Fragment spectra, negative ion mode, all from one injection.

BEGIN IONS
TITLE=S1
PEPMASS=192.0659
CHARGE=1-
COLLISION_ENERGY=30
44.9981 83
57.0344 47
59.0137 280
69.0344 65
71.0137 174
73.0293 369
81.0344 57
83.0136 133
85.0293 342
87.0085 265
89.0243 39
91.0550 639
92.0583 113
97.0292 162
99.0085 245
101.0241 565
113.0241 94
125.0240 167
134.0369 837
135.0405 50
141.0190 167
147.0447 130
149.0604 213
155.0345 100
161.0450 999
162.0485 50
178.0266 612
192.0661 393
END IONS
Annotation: Mass differences fit HNCO to 149.0604, CH3NO to 147.0447. Low-mass fragments fit 125.0240 C6H5O3-, 113.0241 C5H5O3-, 101.0241 C4H5O3-, 99.0085 C4H3O3-, 97.0292 C5H5O2-, 91.0550 C7H7-, 87.0085 C3H3O3-, 85.0293 C4H5O2-, 83.0136 C4H3O2-, 81.0344 C5H5O-, 73.0293 C3H5O2-, 71.0137 C3H3O2-, 69.0344 C4H5O-, 59.0137 C2H3O2-. Observed at 2.6 min.

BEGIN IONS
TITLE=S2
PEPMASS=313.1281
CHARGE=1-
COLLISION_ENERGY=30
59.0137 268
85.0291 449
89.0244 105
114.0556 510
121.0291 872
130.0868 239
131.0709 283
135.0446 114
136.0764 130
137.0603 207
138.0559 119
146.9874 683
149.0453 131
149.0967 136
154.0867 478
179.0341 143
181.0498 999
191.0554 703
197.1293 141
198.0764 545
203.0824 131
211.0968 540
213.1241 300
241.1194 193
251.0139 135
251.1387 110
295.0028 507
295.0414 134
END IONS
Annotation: Formula candidates: C15H21O7- 0.62. The first would be C15H22O7 as [M-H]-. If C15H21O7-: fragments: 211.0968 C11H15O4-, 191.0554 C7H11O6-, 181.0498 C9H9O4-, 179.0341 C9H7O4-, 149.0967 C10H13O-, 149.0453 C5H9O5-, 137.0603 C8H9O2-, 135.0446 C8H7O2-, 131.0709 C6H11O3-, 121.0291 C7H5O2-, 89.0244 C3H5O3-, 85.0291 C4H5O2-, 59.0137 C2H3O2-. Observed at 2.5 min.

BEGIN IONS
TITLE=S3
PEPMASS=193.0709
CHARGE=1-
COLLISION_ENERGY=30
44.9981 75 CHO2- (loss of C6H12O4)
57.0344 39
59.0136 260 C2H3O2- (loss of C5H10O4)
69.0343 80 C4H5O- (loss of C3H8O5)
71.0136 152 C3H3O2- (loss of C4H10O4)
73.0292 389 C3H5O2- (loss of C4H8O4)
81.0344 51 C5H5O- (loss of C2H8O5)
83.0135 125 C4H3O2- (loss of C3H10O4)
85.0292 331 C4H5O2- (loss of C3H8O4)
87.0084 251 C3H3O3- (loss of C4H10O3)
91.0550 323
92.0582 65
95.0136 37
97.0291 168 C5H5O2- (loss of C2H8O4)
99.0084 223 C4H3O3- (loss of C3H10O3)
101.0240 568 C4H5O3- (loss of C3H8O3)
113.0239 93 C5H5O3- (loss of C2H8O3)
125.0240 174 C6H5O3- (loss of CH8O3)
134.0368 123
141.0188 178 C6H5O4- (loss of CH8O2)
147.0446 67
155.0344 101
159.0294 40 C6H7O5- (loss of CH6O)
161.0449 999 C6H9O5- (loss of CH4O)
162.0484 48
175.0605 48 C7H11O5- (loss of H2O)
178.0266 87
193.0705 921 C7H13O6- precursor
END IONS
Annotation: Likely Quebrachitol, COC1C(O)C(O)C(O)C(O)C1O or a close isomer (C7H14O6, [M-H]-). Class: Organooxygen compounds. Estimated probability 0.77. Observed at 2.5 min.
Structure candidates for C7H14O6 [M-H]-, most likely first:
- Quebrachitol, COC1C(O)C(O)C(O)C(O)C1O (0.77)
- none of these (0.23)

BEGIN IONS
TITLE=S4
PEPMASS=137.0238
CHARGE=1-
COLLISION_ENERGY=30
93.0342 999 C6H5O- (loss of CO2)
94.0375 38
137.0238 413 C7H5O3- precursor
END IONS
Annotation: Tentatively Salicylic acid, O=C(O)c1ccccc1O (C7H6O3, [M-H]-). Estimated probability 0.52. Observed at 2.5 min.
Structure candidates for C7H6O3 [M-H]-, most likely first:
- Salicylic acid, O=C(O)c1ccccc1O (0.52)
- 4-Hydroxybenzoic acid, O=C(O)c1ccc(O)cc1 (0.18)
- O=C(O)C1=CC(=CO)C=C1 (0.05)
- none of these (0.25)

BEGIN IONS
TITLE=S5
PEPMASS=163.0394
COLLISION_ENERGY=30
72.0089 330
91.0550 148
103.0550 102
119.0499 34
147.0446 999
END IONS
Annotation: The ion is C9H7O3-. Observed at 2.6 min.

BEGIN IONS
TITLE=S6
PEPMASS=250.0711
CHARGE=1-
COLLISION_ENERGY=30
71.0136 28
88.0401 470 C3H6NO2- (loss of C9H6O3)
91.0550 63 C7H7- from *Cc1ccccc1
105.0189 30
114.0193 39
115.0033 106 C4H3O4- from *C(CC(=O)O)C(=O)O
132.0297 999 C4H6NO4- from *NC(CC(=O)O)C(=O)O
133.0334 27
135.0445 45 C8H7O2- (loss of C4H5NO3)
206.0816 31
250.0710 200 C12H12NO5- precursor
END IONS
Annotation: [M-H]- of C12H13NO5, probably Phenylacetylaspartic acid, O=C(O)CC(NC(=O)Cc1ccccc1)C(=O)O. Class: Carboxylic acids and derivatives. Estimated probability 0.85. Observed at 2.6 min.
Structure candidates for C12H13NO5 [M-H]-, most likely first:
- Phenylacetylaspartic acid, O=C(O)CC(NC(=O)Cc1ccccc1)C(=O)O (0.85)
- none of these (0.15)

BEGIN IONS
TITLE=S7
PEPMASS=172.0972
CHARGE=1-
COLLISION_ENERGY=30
58.0296 27
128.1077 88 C7H14NO- (loss of CO2)
130.0869 999 C6H12NO2- (loss of C2H2O)
131.0712 22
131.0903 40
172.0973 386 C8H14NO3- precursor
END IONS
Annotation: [M-H]- of C8H15NO3; a weak lead is N-acetyl-l-leucine, CC(=O)NC(CC(C)C)C(=O)O or something close to it. Class: Carboxylic acids and derivatives. Estimated probability 0.52. Observed at 2.7 min.
Structure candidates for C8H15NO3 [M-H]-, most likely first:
- N-acetyl-l-leucine, CC(=O)NC(CC(C)C)C(=O)O (0.52)
- N-Acetyl-allo-isoleucine, CCC(C)C(NC(C)=O)C(=O)O (0.19)
- none of these (0.29)

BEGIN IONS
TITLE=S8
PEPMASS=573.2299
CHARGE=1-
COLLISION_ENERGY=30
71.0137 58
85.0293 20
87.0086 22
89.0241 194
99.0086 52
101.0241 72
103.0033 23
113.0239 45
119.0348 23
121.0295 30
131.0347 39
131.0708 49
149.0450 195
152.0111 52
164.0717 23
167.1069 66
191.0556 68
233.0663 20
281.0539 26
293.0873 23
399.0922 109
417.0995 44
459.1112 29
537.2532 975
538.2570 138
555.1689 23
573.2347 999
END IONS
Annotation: Mass differences fit HCl to 537.2532. Low-mass fragments fit 149.0450 C5H9O5-, 101.0241 C4H5O3-, 99.0086 C4H3O3-, 89.0241 C3H5O3-, 71.0137 C3H3O2-. Formula candidates: C24H42ClO13- 0.42. Observed at 2.5 min.

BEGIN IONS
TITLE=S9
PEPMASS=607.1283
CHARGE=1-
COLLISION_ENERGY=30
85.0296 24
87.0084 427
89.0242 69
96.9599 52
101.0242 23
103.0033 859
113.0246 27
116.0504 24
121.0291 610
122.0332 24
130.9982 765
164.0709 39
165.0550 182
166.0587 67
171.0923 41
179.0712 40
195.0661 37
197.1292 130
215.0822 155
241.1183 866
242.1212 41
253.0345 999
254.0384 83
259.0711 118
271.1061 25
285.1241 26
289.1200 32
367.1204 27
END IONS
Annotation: Low-mass fragments fit 103.0033 C3H3O4-, 89.0242 C3H5O3-, 87.0084 C3H3O3-. Observed at 2.5 min.

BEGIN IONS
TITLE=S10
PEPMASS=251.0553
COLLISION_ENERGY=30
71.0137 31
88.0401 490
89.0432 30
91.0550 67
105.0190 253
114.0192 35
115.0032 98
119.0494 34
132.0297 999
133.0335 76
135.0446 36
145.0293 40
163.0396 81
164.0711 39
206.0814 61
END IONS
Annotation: Best ion formula, uncertain: C12H11O6-. Another ion of the same compound would help confirm this. Much of the strong signal is not assigned to this ion. The spectrum may be mixed. Observed at 2.6 min.

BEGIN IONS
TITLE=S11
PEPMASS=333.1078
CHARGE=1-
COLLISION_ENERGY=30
59.0136 695 C2H3O2-
73.0292 30
74.0246 59 C2H4NO2-
101.0603 54 C5H9O2-
109.0655 59 C7H9O-
115.0762 52 C6H11O2-
122.0606 38
128.0349 109 C5H6NO3-
129.1034 39
139.0760 54 C8H11O2- (loss of C8H6N2O4)
141.9822 44
155.1072 49
164.0713 32
187.9868 116
203.0818 42 C11H11N2O2- (loss of C5H6O4)
206.9929 61
227.0820 205 C13H11N2O2- (loss of C3H6O4)
227.1186 33
228.0874 271 C10H14NO5- (loss of C6H3NO)
229.0963 118
243.1123 99 C14H15N2O2- (loss of C2H2O4)
259.1080 72 C14H15N2O3- (loss of C2H2O3)
271.1077 999 C15H15N2O3- (loss of CH2O3)
272.1115 115
289.1182 468 C15H17N2O4- (loss of CO2)
290.1213 53
315.0995 29
315.1808 44
END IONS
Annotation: [M-H]- of C16H18N2O6; a weak lead is O=C(O)CCC(NC(Cc1c[nH]c2ccccc12)C(=O)O)C(=O)O or something close to it. Estimated probability 0.52. Observed at 2.5 min.
Structure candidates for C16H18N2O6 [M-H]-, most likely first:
- O=C(O)CCC(NC(Cc1c[nH]c2ccccc12)C(=O)O)C(=O)O (0.33)
- none of these (0.67)

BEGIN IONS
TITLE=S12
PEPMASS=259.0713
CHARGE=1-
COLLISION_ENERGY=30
72.0089 49 C2H2NO2- (loss of C11H9NO2)
86.0245 454 C3H4NO2- (loss of C10H7NO2)
92.0503 312 C6H6N- (loss of C7H5NO4)
116.0502 313 C8H6N- (loss of C5H5NO4)
142.0658 94 C10H8N- (loss of C3H3NO4)
169.0765 66 C11H9N2- (loss of C2H2O4)
171.0922 550 C11H11N2- (loss of C2O4)
172.0957 40
215.0818 999 C12H11N2O2- (loss of CO2)
216.0852 90
259.0715 152 C13H11N2O4- precursor
END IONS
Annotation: Tentatively O=C(O)C1Cc2c([nH]c3ccccc23)C(C(=O)O)N1 (C13H12N2O4, [M-H]-). Class: Harmala alkaloids. Estimated probability 0.64. Observed at 2.5 min.
Structure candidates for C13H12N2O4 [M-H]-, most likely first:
- O=C(O)C1Cc2c([nH]c3ccccc23)C(C(=O)O)N1 (0.64)
- none of these (0.36)

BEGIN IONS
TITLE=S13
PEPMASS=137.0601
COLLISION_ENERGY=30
93.0342 999 C6H5O- (loss of C2H4O)
94.0375 44
137.0599 24 C8H9O2- precursor
END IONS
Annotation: Ion C8H9O2-, likely [M-H]- of C8H10O2; structure open. Estimated probability 0.87. The spectrum may be mixed. Observed at 2.5 min.

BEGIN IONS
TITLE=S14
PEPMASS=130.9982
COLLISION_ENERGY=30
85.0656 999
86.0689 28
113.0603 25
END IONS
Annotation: Ion C4H3O5-, likely [M-H]- of C4H4O5; structure open. The spectrum may be mixed. Observed at 2.6 min.

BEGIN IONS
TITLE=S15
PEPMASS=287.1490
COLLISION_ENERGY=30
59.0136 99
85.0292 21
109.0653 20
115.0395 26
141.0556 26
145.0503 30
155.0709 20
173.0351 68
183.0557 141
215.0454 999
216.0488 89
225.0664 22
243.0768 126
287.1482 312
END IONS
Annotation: The ion is C14H23O6-. A better scan would help confirm this. The spectrum may be mixed. Observed at 2.6 min.

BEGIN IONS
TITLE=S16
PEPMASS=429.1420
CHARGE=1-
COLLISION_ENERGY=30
96.9598 339 HO4S-
256.9964 192 C6H9O9S- (loss of C10H20O2)
258.0007 7
429.1422 999 C16H29O11S- precursor
END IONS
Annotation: Ion C16H29O11S-, likely [M-H]- of C16H30O11S; structure open. Estimated probability 0.78. Observed at 2.7 min.

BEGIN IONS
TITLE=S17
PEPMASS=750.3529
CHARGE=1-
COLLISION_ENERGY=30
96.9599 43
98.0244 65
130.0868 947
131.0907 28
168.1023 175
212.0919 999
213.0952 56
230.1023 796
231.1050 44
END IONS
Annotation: Low-mass fragments fit 130.0868 C6H12NO2-, 98.0244 C4H4NO2-. Formula candidates: C35H60NO12S2- 0.09. Observed at 2.7 min.

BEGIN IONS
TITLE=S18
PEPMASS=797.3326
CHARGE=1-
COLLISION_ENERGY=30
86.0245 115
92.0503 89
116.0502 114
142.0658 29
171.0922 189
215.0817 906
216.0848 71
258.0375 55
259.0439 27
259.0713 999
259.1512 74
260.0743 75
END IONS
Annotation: Low-mass fragments fit 171.0922 C11H11N2-, 116.0502 C8H6N-, 92.0503 C6H6N-, 86.0245 C3H4NO2-. Observed at 2.6 min.

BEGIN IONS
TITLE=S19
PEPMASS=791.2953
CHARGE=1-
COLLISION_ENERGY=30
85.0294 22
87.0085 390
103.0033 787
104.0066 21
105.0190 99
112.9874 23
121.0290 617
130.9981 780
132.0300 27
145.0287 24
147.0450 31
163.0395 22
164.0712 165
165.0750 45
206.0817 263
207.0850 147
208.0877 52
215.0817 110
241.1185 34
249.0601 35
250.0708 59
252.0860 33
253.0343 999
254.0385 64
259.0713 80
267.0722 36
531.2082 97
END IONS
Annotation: Low-mass fragments fit 105.0190 C3H5O4-, 103.0033 C3H3O4-, 87.0085 C3H3O3-. Observed at 2.6 min.

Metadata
Source: Medicago sativa (alfalfa silage)
MS platform: Thermo Orbitrap Exploris 120
Sample metadata: treatment: Lactiplantibacillus plantarum BX62 inoculation; method: negative mode; material: alfalfa silage; factor: BX62 inoculation; chromatography: Reversed phase; Phenomenex Kinetex HILIC (50 x 2.1 mm, 2.6 μm); sample source: BX62 Silage
Data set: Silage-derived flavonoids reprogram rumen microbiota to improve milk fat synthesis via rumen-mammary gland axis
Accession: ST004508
